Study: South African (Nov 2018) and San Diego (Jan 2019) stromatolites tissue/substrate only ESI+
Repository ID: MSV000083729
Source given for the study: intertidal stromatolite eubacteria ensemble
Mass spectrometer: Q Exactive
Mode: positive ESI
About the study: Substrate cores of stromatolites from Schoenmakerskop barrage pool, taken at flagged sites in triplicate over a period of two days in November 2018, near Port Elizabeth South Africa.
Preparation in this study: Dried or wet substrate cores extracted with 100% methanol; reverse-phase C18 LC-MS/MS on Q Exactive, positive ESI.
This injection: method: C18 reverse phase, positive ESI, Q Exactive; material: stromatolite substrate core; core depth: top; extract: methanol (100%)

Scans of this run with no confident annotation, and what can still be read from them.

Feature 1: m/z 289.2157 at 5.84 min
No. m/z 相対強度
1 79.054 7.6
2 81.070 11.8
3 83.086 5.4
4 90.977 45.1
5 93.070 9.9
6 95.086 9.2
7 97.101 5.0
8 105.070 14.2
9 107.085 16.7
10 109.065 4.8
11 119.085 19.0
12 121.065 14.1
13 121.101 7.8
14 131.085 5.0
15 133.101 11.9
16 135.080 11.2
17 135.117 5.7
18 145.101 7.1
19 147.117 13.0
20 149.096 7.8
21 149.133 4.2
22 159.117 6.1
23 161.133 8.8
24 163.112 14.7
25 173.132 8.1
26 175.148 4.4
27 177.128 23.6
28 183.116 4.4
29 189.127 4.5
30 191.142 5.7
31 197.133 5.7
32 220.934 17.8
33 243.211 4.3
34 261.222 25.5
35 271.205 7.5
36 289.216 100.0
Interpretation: Composition C19H29O2+; not identified further.
Annotated peaks: 79.054 = C6H7+; 81.070 = C6H9+; 83.086 = C6H11+; 93.070 = C7H9+; 95.086 = C7H11+; 97.101 = C7H13+; 105.070 = C8H9+; 107.085 = C8H11+; 109.065 = C7H9O+; 119.085 = C9H11+; 121.065 = C8H9O+; 121.101 = C9H13+; 131.085 = C10H11+; 133.101 = C10H13+; 135.080 = C9H11O+; 135.117 = C10H15+; 145.101 = C11H13+; 147.117 = C11H15+; 149.096 = C10H13O+; 149.133 = C11H17+; 159.117 = C12H15+; 161.133 = C12H17+; 163.112 = C11H15O+; 173.132 = C13H17+; 175.148 = C13H19+; 177.128 = C12H17O+; 189.127 = C13H17O+; 191.142 = C13H19O+ (loss of C6H10O); 243.211 = C18H27+ (loss of CH2O2); 261.222 = C18H29O+ (loss of CO); 271.205 = C19H27O+ (loss of H2O); 289.216 = C19H29O2+ (precursor)

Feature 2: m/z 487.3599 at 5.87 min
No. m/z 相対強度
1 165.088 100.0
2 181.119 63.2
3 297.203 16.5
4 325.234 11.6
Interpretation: Ion C25H52NaO7+, likely [M+Na]+ of C25H52O7; structure open. This ion alone may not settle the call.
Annotated peaks: 181.119 = C9H18NaO2+; 297.203 = C15H30NaO4+; 325.234 = C17H34NaO4+

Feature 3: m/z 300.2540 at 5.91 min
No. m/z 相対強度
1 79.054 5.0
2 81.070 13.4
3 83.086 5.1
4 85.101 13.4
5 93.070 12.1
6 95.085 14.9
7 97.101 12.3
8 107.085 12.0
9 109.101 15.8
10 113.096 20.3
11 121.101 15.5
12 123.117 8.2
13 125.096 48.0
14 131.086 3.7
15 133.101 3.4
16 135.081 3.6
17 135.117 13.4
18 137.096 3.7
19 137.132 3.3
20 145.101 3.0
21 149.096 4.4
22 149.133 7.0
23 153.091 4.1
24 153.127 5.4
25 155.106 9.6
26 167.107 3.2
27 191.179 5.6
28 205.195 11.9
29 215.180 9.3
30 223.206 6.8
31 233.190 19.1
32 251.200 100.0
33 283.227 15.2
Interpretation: Tentatively the lipid FA 16:2;O methyl ester (C17H30O3, [M+NH4]+).
Annotated peaks: 79.054 = C6H7+; 81.070 = C6H9+; 83.086 = C6H11+; 85.101 = C6H13+; 93.070 = C7H9+; 95.085 = C7H11+; 97.101 = C7H13+; 107.085 = C8H11+; 109.101 = C8H13+; 113.096 = C7H13O+; 121.101 = C9H13+; 123.117 = C9H15+; 125.096 = C8H13O+; 135.117 = C10H15+; 149.096 = C10H13O+; 149.133 = C11H17+; 153.091 = C9H13O2+; 153.127 = C10H17O+; 155.106 = C9H15O2+; 191.179 = C14H23+; 205.195 = C15H25+ (loss of C2H9NO3); 215.180 = C16H23+ (loss of CH11NO3); 223.206 = C15H27O+ (loss of C2H7NO2); 233.190 = C16H25O+ (loss of CH9NO2); 251.200 = C16H27O2+ (loss of CH7NO); 283.227 = C17H31O3+ (loss of NH3)

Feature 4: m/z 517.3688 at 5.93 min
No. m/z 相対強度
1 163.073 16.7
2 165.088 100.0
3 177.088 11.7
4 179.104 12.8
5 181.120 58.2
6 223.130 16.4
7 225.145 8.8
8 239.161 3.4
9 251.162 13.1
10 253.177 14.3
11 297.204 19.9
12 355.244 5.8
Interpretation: Ranked ion formulas (unconfirmed): C26H54NaO8+, score 0.09.

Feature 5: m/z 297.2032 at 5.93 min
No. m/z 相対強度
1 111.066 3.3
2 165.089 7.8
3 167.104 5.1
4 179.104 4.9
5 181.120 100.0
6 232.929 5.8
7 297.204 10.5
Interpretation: Unassigned.

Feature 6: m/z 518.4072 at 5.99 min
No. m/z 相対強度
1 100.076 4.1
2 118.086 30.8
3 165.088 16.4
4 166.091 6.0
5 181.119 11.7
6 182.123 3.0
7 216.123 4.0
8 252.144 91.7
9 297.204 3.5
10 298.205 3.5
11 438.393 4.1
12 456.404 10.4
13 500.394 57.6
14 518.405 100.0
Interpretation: Ranked ion formulas (unconfirmed): C28H56NO7+, score 0.75. The first would be C28H55NO7 as [M+H]+. Under C28H56NO7+: fragment formulas: 500.394 C28H54NO6+, 456.404 C27H54NO4+, 438.393 C27H52NO3+, 252.144 C10H22NO6+, 216.123 C10H18NO4+, 118.086 C5H12NO2+, 100.076 C5H10NO+.

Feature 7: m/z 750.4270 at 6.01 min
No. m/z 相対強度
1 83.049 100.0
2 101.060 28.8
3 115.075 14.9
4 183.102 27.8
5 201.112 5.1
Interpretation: Ion C36H64NO15+, likely [M+NH4]+ of C36H60O15; structure open. This ion alone may not settle the call.
Annotated peaks: 83.049 = C5H7O+; 101.060 = C5H9O2+; 115.075 = C6H11O2+; 183.102 = C10H15O3+; 201.112 = C10H17O4+

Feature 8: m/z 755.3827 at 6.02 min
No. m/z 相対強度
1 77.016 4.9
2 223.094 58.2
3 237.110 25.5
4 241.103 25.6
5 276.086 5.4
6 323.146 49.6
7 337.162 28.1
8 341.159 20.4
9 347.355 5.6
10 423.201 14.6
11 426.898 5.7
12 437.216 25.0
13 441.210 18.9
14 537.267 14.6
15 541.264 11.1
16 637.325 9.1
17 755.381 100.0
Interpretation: Ion C36H60NaO15+, likely [M+Na]+ of C36H60O15; structure open.
Annotated peaks: 223.094 = C10H16NaO4+; 237.110 = C11H18NaO4+; 323.146 = C15H24NaO6+; 337.162 = C16H26NaO6+; 341.159 = C17H25O7+; 537.267 = C26H42NaO10+; 541.264 = C27H41O11+; 755.381 = C36H60NaO15+ (precursor)
Possible structures for C36H60O15 [M+Na]+ (probability): COC(=O)C(OC(=O)C(OC(=O)C(OC(=O)C(OC(=O)C(OC(=O)C(OC(=O)C(O)C(C)C)C(C)C)C(C)C)C(C)C)C(C)C)C(C)C)C(C)C (in silico) 0.14; none of these 0.86

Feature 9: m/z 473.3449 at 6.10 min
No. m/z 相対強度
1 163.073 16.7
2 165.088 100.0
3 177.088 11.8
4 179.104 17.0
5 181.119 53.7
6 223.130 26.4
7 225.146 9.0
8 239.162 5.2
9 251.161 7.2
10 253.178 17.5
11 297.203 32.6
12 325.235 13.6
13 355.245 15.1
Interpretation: Ranked ion formulas (unconfirmed): C24H50NaO7+, score 0.57. The first would be C24H50O7 as [M+Na]+. Under C24H50NaO7+: main product ions: 355.245 C18H36NaO5+, 325.235 C17H34NaO4+, 297.203 C15H30NaO4+, 253.178 C13H26NaO3+, 239.162 C12H24NaO3+, 225.146 C11H22NaO3+, 181.119 C9H18NaO2+.

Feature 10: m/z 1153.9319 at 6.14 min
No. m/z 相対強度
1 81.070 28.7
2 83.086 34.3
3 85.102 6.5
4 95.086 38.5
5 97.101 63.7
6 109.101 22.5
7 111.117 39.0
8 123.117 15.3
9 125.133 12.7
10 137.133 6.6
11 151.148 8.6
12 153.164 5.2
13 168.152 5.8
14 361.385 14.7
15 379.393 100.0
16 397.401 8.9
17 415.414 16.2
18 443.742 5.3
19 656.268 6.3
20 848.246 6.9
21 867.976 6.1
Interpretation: Tentative composition C64H129O16+.
Annotated peaks: 81.070 = C6H9+; 83.086 = C6H11+; 85.102 = C6H13+; 95.086 = C7H11+; 97.101 = C7H13+; 109.101 = C8H13+; 111.117 = C8H15+; 123.117 = C9H15+; 125.133 = C9H17+; 137.133 = C10H17+; 151.148 = C11H19+; 153.164 = C11H21+; 379.393 = C26H51O+; 415.414 = C26H55O3+
Possible structures for C32H64O8 [2M+H]+ (probability): CC(O)CCCCCCCCCCCCCCCCCCCCCC(O)CCOC1OC(CO)C(O)C(O)C1O 0.30; none of these 0.70

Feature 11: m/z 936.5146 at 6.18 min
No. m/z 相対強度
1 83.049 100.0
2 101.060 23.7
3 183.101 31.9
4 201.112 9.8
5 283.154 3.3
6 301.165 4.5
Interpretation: By mass alone: 101.060 C5H9O2+, 83.049 C5H7O+.

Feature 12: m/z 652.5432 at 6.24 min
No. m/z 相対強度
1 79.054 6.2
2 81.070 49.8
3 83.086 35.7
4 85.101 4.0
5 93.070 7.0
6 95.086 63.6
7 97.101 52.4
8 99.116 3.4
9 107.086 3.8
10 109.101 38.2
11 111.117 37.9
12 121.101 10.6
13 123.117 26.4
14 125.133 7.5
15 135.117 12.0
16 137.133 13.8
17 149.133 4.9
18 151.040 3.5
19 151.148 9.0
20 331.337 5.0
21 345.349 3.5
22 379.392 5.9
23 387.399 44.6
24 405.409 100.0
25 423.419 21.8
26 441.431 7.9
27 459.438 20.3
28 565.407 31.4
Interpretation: Tentative composition C44H71NNaO+.
Annotated peaks: 79.054 = C6H7+; 81.070 = C6H9+; 83.086 = C6H11+; 85.101 = C6H13+; 93.070 = C7H9+; 95.086 = C7H11+; 97.101 = C7H13+; 109.101 = C8H13+; 111.117 = C8H15+; 121.101 = C9H13+; 123.117 = C9H15+; 125.133 = C9H17+; 135.117 = C10H15+; 137.133 = C10H17+; 149.133 = C11H17+; 151.148 = C11H19+; 331.337 = C24H43+; 379.392 = C26H51O+; 387.399 = C28H51+; 405.409 = C28H53O+

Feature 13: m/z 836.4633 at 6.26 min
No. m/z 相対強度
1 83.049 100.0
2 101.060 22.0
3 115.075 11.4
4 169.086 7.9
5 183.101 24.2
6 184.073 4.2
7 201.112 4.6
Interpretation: By mass alone: 115.075 C6H11O2+, 101.060 C5H9O2+, 83.049 C5H7O+.

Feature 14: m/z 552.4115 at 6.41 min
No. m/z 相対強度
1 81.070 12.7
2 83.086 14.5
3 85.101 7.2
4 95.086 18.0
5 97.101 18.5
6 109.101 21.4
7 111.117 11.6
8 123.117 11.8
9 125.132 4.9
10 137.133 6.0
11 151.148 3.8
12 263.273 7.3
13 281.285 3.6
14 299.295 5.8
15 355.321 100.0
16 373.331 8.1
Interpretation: Ranked ion formulas (unconfirmed): C28H58NO9+, score 0.51. The first would be C28H54O9 as [M+NH4]+. Under C28H58NO9+: fragment formulas: 373.331 C22H45O4+, 355.321 C22H43O3+, 299.295 C19H39O2+, 263.273 C19H35+, 137.133 C10H17+, 125.132 C9H17+, 123.117 C9H15+, 111.117 C8H15+, 109.101 C8H13+, 97.101 C7H13+, 95.086 C7H11+, 85.101 C6H13+, 83.086 C6H11+, 81.070 C6H9+.

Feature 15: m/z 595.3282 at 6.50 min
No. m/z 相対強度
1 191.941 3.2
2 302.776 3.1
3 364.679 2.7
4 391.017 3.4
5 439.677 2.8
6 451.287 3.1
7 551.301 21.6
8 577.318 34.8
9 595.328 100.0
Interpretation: Ion C36H43N4O4+, likely [M+H]+ of C36H42N4O4; structure open. Likely class: Tetrapyrroles and derivatives.
Annotated peaks: 551.301 = C34H39N4O3+ (loss of C2H4O); 577.318 = C36H41N4O3+ (loss of H2O); 595.328 = C36H43N4O4+ (precursor)
Possible structures for C36H42N4O4 [M+H]+ (probability): CCCC1=C(C)c2cc3[nH]c(c(C)c4nc(c5c6[nH]c(cc1n2)c(CC)c6C(O)=C5)C(CCC(=O)O)C4C)c(C)c3C(C)O 0.07; CCC1=C(C)c2cc3[nH]c(c(C)c4nc(c5c6[nH]c(cc1n2)c(CC)c6C(=O)C5)C(CCC(=O)OC)C4C)c(C)c3C(C)O 0.03; none of these 0.90

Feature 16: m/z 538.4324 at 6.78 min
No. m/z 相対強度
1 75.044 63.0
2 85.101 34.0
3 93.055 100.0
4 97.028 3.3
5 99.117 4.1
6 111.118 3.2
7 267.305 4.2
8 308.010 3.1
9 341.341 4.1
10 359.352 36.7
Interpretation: Tentatively the lipid MGMG O-19:0 (C28H56O8, [M+NH4]+).
Annotated peaks: 75.044 = C3H7O2+; 85.101 = C6H13+; 93.055 = C3H9O3+; 99.117 = C7H15+; 267.305 = C19H39+; 341.341 = C22H45O2+; 359.352 = C22H47O3+
